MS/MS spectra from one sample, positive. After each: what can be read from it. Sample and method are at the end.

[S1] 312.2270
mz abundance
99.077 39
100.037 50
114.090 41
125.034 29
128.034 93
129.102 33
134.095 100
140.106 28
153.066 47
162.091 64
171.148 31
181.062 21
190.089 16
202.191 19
No confident match or formula. Eluted at 6.3 min.

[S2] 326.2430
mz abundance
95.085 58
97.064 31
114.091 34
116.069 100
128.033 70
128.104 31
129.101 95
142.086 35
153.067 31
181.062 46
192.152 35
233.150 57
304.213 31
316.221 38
Fragments with one fitting formula: 116.069 C5H10NO2+. Eluted at 6.3 min.

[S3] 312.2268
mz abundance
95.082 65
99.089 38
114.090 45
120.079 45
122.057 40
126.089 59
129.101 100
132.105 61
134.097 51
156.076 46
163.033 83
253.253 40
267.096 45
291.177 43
Fragments with one fitting formula: 99.089 C5H11N2+. Eluted at 6.4 min.

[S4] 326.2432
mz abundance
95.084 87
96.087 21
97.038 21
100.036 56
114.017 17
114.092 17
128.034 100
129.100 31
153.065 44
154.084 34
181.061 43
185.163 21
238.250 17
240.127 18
Fragments with one fitting formula: 114.017 C4H4NO3+. Eluted at 7.1 min.

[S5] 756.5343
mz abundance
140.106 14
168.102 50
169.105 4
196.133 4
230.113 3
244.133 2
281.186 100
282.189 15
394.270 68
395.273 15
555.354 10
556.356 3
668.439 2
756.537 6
Candidate ion formulas, none certain: C43H75NNaO8+ 0.12. Eluted at 7.2 min.

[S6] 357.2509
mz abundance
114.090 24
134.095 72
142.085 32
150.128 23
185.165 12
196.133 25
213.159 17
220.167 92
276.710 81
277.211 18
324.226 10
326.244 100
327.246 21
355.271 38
Fragments with one fitting formula: 150.128 C10H16N+. Eluted at 7.5 min.

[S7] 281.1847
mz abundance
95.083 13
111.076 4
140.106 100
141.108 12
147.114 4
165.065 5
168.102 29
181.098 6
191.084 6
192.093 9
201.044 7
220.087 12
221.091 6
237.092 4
Ion formula probably C15H25N2O3+. Eluted at 7.6 min.
Peaks:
  95.083: C7H11+
  140.106: C8H14NO+
  147.114: C11H15+
  165.065: C8H9N2O2+
  168.102: C9H14NO2+
  181.098: C14H13+

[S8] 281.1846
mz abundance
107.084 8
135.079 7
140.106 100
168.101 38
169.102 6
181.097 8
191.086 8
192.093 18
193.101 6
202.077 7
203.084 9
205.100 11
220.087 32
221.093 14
Ion formula probably C15H25N2O3+. Eluted at 8.4 min.
Peaks:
  107.084: C8H11+
  135.079: C9H11O+
  140.106: C8H14NO+
  168.101: C9H14NO2+
  169.102: C13H13+
  181.097: C9H13N2O2+

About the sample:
Source: Xenorhabdus
Mass spectrometer: impact
Preparation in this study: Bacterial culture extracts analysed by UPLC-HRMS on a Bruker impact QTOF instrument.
Title: Xenorhabdus Photorhabdus GoetheUni
